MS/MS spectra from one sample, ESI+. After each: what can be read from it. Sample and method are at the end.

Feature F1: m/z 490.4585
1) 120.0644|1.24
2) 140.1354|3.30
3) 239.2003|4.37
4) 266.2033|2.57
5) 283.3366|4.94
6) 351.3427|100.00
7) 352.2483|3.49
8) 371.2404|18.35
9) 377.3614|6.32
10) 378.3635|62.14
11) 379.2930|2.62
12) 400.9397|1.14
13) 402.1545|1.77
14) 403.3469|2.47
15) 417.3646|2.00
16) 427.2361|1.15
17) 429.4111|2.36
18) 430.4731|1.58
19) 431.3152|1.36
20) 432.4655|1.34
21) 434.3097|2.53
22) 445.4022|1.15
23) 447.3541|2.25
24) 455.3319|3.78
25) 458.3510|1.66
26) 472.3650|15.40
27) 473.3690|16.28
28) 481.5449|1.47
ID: Composition C28H56N7+; not identified further. A better scan would help confirm this. Some main peaks are unassigned, so the spectrum may be mixed. RT = 23.3 min

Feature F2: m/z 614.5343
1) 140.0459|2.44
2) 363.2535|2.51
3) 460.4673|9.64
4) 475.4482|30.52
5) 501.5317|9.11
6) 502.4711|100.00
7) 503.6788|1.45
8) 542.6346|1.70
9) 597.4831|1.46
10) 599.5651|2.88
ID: Reads as inorganic or metal-containing ion. A better scan would help confirm this. RT = 23.3 min

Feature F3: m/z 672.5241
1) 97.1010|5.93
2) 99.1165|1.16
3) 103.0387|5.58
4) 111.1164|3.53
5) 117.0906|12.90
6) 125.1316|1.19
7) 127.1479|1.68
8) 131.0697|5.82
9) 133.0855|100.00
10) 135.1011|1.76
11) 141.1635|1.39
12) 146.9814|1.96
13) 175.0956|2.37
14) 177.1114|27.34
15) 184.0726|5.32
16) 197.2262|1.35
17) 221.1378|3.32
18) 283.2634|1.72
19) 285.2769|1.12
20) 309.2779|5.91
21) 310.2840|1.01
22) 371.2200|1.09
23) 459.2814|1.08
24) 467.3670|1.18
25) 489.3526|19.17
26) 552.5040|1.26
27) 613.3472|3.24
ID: Tentatively CCCCCCCCCCCCCCOCCOCCOCCOCCOCCOCCOCCOCCOCCOCCO or a related isomer (C34H70O11, [M+NH4]+). RT = 23.5 min.
Ranked candidates for C34H70O11 [M+NH4]+: CCCCCCCCCCCCCCOCCOCCOCCOCCOCCOCCOCCOCCOCCOCCO: 0.30; none of these: 0.70
Peaks: 309.2779 = C20H37O2+; 177.1114 = C8H17O4+; 133.0855 = C6H13O3+; 131.0697 = C6H11O3+; 117.0906 = C6H13O2+; 103.0387 = C4H7O3+; 97.1010 = C7H13+

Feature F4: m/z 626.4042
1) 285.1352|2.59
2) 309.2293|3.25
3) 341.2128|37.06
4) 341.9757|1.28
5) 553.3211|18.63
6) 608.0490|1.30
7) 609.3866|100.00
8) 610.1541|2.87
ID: Composition C37H56NO7+; not identified further. A better scan would help confirm this. RT = 23.6 min

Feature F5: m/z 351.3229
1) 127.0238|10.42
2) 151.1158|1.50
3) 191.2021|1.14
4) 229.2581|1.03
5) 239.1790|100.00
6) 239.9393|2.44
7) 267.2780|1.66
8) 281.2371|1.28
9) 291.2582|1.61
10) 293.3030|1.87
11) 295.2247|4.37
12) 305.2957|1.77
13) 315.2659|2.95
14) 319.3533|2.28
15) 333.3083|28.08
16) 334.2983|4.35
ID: Ion formula probably C19H39N6+. A better scan would help confirm this. RT = 23.7 min

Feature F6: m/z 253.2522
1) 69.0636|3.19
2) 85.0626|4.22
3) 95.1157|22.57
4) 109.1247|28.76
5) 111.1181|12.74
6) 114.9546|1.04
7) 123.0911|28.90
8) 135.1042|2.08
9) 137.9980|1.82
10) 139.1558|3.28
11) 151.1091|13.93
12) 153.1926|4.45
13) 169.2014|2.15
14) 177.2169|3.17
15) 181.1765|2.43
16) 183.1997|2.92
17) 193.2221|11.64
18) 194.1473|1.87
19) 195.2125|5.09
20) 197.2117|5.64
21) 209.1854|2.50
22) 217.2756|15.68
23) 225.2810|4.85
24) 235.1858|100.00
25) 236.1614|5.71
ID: Composition C17H33O+; not identified further. A better scan would help confirm this. Some main peaks are unassigned, so the spectrum may be mixed. RT = 24.1 min

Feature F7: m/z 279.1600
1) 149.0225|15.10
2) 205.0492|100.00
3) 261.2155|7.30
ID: Composition C16H23O4+; not identified further. A better scan would help confirm this. Some main peaks are unassigned, so the spectrum may be mixed. RT = 24.1 min

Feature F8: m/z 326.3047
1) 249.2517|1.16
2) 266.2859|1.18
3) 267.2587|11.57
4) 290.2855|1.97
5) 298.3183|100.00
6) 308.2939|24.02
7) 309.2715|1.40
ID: Composition C20H40NO2+; not identified further. A better scan would help confirm this. Some main peaks are unassigned, so the spectrum may be mixed. RT = 24.4 min

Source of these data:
Source: Homo sapiens
Instrument: LTQ Orbitrap Velos
Preparation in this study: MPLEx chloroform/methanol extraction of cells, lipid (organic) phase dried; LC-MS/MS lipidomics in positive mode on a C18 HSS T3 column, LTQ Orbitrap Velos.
Treatment: icMERS-CoV infection
Method: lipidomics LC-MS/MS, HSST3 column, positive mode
Time: 24 h
Material: primary lung fibroblasts
Project: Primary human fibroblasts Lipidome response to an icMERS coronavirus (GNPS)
